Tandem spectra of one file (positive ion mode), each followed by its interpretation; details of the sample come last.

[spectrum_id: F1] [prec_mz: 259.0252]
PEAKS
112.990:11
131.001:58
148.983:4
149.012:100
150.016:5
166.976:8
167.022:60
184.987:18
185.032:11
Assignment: Likely metal adduct ion. Confidence 0.82. Eluted at 3.8 min.

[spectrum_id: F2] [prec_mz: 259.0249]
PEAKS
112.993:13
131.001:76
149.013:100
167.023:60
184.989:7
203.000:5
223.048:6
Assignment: Likely metal adduct ion. Confidence 0.82. Eluted at 4.3 min.

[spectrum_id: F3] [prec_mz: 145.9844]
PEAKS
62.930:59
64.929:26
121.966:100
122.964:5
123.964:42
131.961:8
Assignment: Likely inorganic or metal-containing ion. Confidence 0.80. Eluted at 4.4 min.

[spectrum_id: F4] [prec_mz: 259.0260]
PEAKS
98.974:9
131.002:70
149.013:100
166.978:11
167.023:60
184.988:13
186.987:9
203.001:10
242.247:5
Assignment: Likely metal adduct ion. Confidence 0.82. Eluted at 4.9 min.

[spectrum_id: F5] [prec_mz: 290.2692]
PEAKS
88.076:28 = C4H10NO+
118.087:8 = C5H12NO2+ (C11H24O lost)
122.083:4
242.248:100 = C15H32NO+ (CH4O2 lost)
243.250:10
272.261:5
290.269:38 = C16H36NO3+ precursor
Assignment: Ion formula probably C16H36NO3+. Confidence 0.50. Eluted at 5.3 min.
Possible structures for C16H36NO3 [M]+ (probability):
- dodecyl-hydroxy-bis(2-hydroxyethyl)azanium, CCCCCCCCCCCC[N+](O)(CCO)CCO, p=0.43
- not listed, p=0.57

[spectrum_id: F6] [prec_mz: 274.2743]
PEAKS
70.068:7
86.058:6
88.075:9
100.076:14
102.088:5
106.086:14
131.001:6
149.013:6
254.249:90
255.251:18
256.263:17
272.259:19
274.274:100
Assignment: Composition C16H36NO2+; not identified further. Eluted at 5.4 min.

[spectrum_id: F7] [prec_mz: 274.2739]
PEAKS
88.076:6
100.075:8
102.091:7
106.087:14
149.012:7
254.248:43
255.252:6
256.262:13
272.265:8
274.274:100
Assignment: Composition C16H36NO2+; not identified further. Eluted at 5.4 min.

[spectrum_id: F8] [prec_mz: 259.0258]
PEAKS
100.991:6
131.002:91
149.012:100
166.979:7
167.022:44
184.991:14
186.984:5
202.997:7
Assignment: Likely metal adduct ion. Confidence 0.82. Eluted at 5.4 min.

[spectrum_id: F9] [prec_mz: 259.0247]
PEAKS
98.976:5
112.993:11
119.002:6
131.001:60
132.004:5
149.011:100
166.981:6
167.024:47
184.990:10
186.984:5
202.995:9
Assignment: Likely metal adduct ion. Confidence 0.82. Eluted at 5.9 min.

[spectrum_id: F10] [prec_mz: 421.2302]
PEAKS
98.975:4
112.991:3
131.001:17
146.981:31 = C2H5NaO4P+
147.985:3
149.011:22
167.023:8
203.047:3
221.053:21 = C6H15NaO5P+
321.143:54 = C12H27NaO6P+ (C6H12O lost)
322.149:12
377.021:4
393.973:3
421.233:100 = C18H39NaO7P+ precursor
Assignment: [M+Na]+ of C18H39O7P, probably Tri(butoxyethyl)phosphate, CCCCOCCOP(=O)(OCCOCCCC)OCCOCCCC. Class: Organic phosphoric acids and derivatives. Confidence 0.88. Eluted at 6.8 min.
Possible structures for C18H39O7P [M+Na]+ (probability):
- Tri(butoxyethyl)phosphate, CCCCOCCOP(=O)(OCCOCCCC)OCCOCCCC, p=0.88
- not listed, p=0.12

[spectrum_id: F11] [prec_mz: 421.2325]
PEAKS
131.002:68
146.982:54 = C2H5NaO4P+
149.012:65
167.023:48
203.050:11
221.051:19
222.061:9
321.143:79 = C12H27NaO6P+ (C6H12O lost)
322.149:15
331.948:10
413.977:14
421.233:100 = C18H39NaO7P+ precursor
Assignment: [M+Na]+ of C18H39O7P, probably Tri(butoxyethyl)phosphate, CCCCOCCOP(=O)(OCCOCCCC)OCCOCCCC. Class: Organic phosphoric acids and derivatives. Confidence 0.88. Eluted at 6.8 min.
Possible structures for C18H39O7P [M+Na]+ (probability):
- Tri(butoxyethyl)phosphate, CCCCOCCOP(=O)(OCCOCCCC)OCCOCCCC, p=0.88
- not listed, p=0.12

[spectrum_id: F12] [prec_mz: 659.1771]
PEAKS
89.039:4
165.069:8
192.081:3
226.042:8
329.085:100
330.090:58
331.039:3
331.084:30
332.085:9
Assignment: Ion formula probably C42H29Cl2N4+. Eluted at 8.2 min.

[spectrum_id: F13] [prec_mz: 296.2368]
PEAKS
120.080:7 = C8H10N+ (C13H20 lost)
134.096:49 = C9H12N+ (C12H18 lost)
135.100:5
148.111:33 = C10H14N+ (C11H16 lost)
149.116:7
162.128:14 = C11H16N+ (C10H14 lost)
176.143:6 = C12H18N+ (C9H12 lost)
210.128:47 = C15H16N+ (C6H14 lost)
211.132:6
212.144:5 = C15H18N+ (C6H12 lost)
224.142:7 = C16H18N+ (C5H12 lost)
225.156:5
296.236:100 = C21H30N+ precursor
Assignment: Ion C21H30N+, likely [M+H]+ of C21H29N; structure open. This scan alone may not settle the call. Confidence 0.90. Eluted at 8.7 min.

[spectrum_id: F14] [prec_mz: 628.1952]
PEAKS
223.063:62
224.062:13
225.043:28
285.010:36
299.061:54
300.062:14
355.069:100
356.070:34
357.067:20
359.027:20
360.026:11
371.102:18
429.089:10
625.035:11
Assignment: Likely siloxane background ion. Confidence 0.95. Eluted at 9.1 min.

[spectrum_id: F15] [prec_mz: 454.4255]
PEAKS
121.101:9 = C9H13+
138.128:61 = C9H16N+
139.131:6
166.122:42 = C10H16NO+
184.133:80 = C10H18NO2+
185.136:9
268.301:19 = C18H38N+ (C10H18O3 lost)
269.303:5
270.315:100 = C18H40N+ (C10H16O3 lost)
271.319:23
408.420:33 = C27H54NO+ (CH2O2 lost)
409.422:12
436.416:37 = C28H54NO2+ (H2O lost)
437.417:10
Assignment: [M+H]+ of C28H55NO3; a weak lead is 10-(octadecylamino)-10-oxodecanoic acid, CCCCCCCCCCCCCCCCCCNC(=O)CCCCCCCCC(=O)O or something close to it. Class: Fatty Acyls. Confidence 0.69. Eluted at 9.2 min.
Possible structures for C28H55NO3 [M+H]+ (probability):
- 10-(octadecylamino)-10-oxodecanoic acid, CCCCCCCCCCCCCCCCCCNC(=O)CCCCCCCCC(=O)O, p=0.69
- not listed, p=0.31

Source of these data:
Acquired on: maXis
Run type: blank
